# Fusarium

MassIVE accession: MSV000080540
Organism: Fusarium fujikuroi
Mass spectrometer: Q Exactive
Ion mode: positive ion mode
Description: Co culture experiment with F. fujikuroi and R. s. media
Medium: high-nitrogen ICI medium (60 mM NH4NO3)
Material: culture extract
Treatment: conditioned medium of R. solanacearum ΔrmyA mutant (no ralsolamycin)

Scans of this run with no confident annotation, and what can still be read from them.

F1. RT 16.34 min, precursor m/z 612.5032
big peaks, 30-100%: 57.071 [C4H9+] / 71.087 [C5H11+] / 85.102 [C6H13+] / 87.045 [C4H7O2+] / 89.061
mid-size peaks, 5-30%: 59.050 [C3H7O+] / 60.045 / 69.071 [C5H9+] / 73.029 [C3H5O2+] / 73.066 [C4H9O+] / 74.097 / 83.086 [C6H11+] / 90.092 / 97.102 [C7H13+] / 99.118 [C7H15+] / 100.113 / 115.039 [C5H7O3+] / 115.076 [C6H11O2+] / 117.091 [C6H13O2+] / 121.065 [C8H9O+] / 133.086 / 145.050 [C6H9O4+] / 173.045 [C7H9O5+] / 177.112 / 179.034 / 196.062 / 238.071 / 282.279 [C18H36NO+] / 310.310 [C20H40NO+] / 355.262 / 376.260 / 377.321 / 427.320 / 428.322 / 483.307
small peaks, 0-5%: 251.180
What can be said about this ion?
Tentatively CCCCCCCCCCCCCCCCOCCOCCOCCOCCOCCOCCOCCOCCO or a related isomer (C32H66O9, [M+NH4]+). Likely class: Organooxygen compounds.
Structure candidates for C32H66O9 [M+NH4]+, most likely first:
  0.24 CCCCCCCCCCCCCCCCOCCOCCOCCOCCOCCOCCOCCOCCO
  0.08 CCCCCCCCCCCCCCOCC(C)OCC(C)OCCOCCOCCOCCOCCOCCO
  0.03 CCCCCCCCCCCCCCCOCC(C)OCCOCCOCCOCCOCCOCCOCCO
  0.65 not listed

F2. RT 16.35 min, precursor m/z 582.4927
big peaks, 30-100%: 71.087 [C5H11+] / 89.061 / 282.279 [C18H36NO+]
mid-size peaks, 5-30%: 57.071 [C4H9+] / 59.050 [C3H7O+] / 69.071 [C5H9+] / 73.029 [C3H5O2+] / 73.066 [C4H9O+] / 85.102 [C6H13+] / 87.045 [C4H7O2+] / 100.113 / 115.076 [C6H11O2+] / 117.092 [C6H13O2+] / 119.086 [C9H11+] / 131.107 [C7H15O2+] / 133.087 / 177.113 / 281.295 / 283.284 / 299.306 / 319.243 / 335.237 / 336.241 / 337.253 / 338.256 / 353.248 / 354.252 / 369.278 / 370.283 / 385.275 / 386.275 / 425.305 / 426.310 / 441.335 / 443.315 / 529.387
Which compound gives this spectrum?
Best ion formula, uncertain: C31H68NO8+.

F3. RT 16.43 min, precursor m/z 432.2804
big peaks, 30-100%: 89.061 [C4H9O2+ (piece *CCOCCO)] / 133.086 [C6H13O3+ (piece *CCOCCOCCO)]
mid-size peaks, 5-30%: 57.071 [C4H9+] / 69.071 [C5H9+] / 71.087 [C5H11+] / 73.066 [C4H9O+] / 85.102 [C6H13+] / 87.045 [C4H7O2+] / 100.113 / 101.060 [C5H9O2+] / 105.070 [C8H9+] / 119.086 [C9H11+] / 177.112 [C8H17O4+ (piece *CCOCCOCCOCCO)] / 267.137
small peaks, 0-5%: 90.064 / 95.086 / 109.102 [C8H13+] / 115.076 [C6H11O2+] / 121.102 / 311.293
Best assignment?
[M+NH4]+ of C18H38O10, probably Nonaethylene glycol, OCCOCCOCCOCCOCCOCCOCCOCCOCCO.
Structure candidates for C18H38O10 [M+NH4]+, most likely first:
  0.85 Nonaethylene glycol, OCCOCCOCCOCCOCCOCCOCCOCCOCCO
  0.15 not listed

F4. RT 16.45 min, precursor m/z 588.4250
big peaks, 30-100%: 337.252 [C24H33O+] / 355.264 [C24H35O2+] / 412.285 [C26H38NO3+ (C9H20O3 lost)] / 484.342 [C30H46NO4+ (C5H12O2 lost)] / 485.346 / 570.415 [C35H56NO5+ (H2O lost)]
mid-size peaks, 5-30%: 57.071 [C4H9+] / 69.071 [C5H9+] / 71.087 [C5H11+] / 73.029 [C3H5O2+] / 81.071 [C6H9+] / 83.086 [C6H11+] / 85.102 [C6H13+] / 87.045 [C4H7O2+] / 89.061 / 95.086 [C7H11+] / 100.113 [C6H14N+] / 105.071 [C8H9+] / 115.039 [C5H7O3+] / 121.102 [C9H13+] / 130.087 [C6H12NO2+] / 133.086 / 319.243 [C24H31+] / 335.238 / 338.257 / 356.267 / 366.281 [C25H36NO+] / 384.291 [C25H38NO2+] / 413.287 / 430.295 [C26H40NO4+ (C9H18O2 lost)] / 431.301 / 466.333 / 502.352 [C30H48NO5+ (C5H10O lost)] / 503.355 / 571.419 / 588.421 [C35H58NO6+ precursor]
Best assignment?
Best ion formula, uncertain: C35H58NO6+.

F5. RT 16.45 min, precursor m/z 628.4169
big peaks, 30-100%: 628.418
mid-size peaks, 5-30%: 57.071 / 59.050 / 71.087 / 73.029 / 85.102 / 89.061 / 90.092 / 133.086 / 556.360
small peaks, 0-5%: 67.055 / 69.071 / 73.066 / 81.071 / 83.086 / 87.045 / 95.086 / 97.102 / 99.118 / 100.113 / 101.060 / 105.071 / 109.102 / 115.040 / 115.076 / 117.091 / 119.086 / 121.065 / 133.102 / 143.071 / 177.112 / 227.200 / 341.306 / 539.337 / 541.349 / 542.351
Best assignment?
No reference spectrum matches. No confident formula. Fragments with one fitting formula: 133.102 C10H13+, 119.086 C9H11+, 115.040 C5H7O3+, 109.102 C8H13+, 105.071 C8H9+, 101.060 C5H9O2+, 100.113 C6H14N+, 99.118 C7H15+, 97.102 C7H13+, 95.086 C7H11+, 90.092 C4H12NO+, 89.061 C4H9O2+, 87.045 C4H7O2+, 85.102 C6H13+, 83.086 C6H11+, 81.071 C6H9+, 73.066 C4H9O+, 73.029 C3H5O2+, 71.087 C5H11+, 69.071 C5H9+, 67.055 C5H7+, 59.050 C3H7O+, 57.071 C4H9+. Commonly read as 89.061 (polyethylene glycol unit), though other structures fit.

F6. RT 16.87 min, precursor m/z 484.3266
big peaks, 30-100%: 71.087 [C5H11+] / 73.029 [C3H5O2+] / 115.039 [C5H7O3+]
mid-size peaks, 5-30%: 57.071 [C4H9+] / 85.102 [C6H13+] / 87.045 [C4H7O2+] / 89.061 / 116.043 / 121.065 [C8H9O+] / 165.091 [C10H13O2+] / 247.206 [C17H27O+] / 291.232 [C19H31O2+ (C7H15NO5 lost)]
small peaks, 0-5%: 133.086 / 147.081 [C10H11O+] / 209.117 / 377.320 / 378.325
Annotation?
C26H46NO7+; most likely C26H42O7 as [M+NH4]+. No structure assigned.

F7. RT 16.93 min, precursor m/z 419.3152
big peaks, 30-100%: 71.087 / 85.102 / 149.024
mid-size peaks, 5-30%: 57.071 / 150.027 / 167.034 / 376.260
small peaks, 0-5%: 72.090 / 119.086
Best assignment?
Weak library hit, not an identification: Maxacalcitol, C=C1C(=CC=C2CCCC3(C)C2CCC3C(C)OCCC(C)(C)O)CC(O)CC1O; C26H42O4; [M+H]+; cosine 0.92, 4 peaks. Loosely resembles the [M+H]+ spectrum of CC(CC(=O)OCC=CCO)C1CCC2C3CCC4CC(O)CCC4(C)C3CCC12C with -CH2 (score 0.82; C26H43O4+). Candidate ion formulas, none certain: C26H43O4+ (76% of fragment height). If C26H43O4+: assigned ions: 167.034 C8H7O4+, 149.024 C8H5O3+, 85.102 C6H13+, 71.087 C5H11+, 57.071 C4H9+.
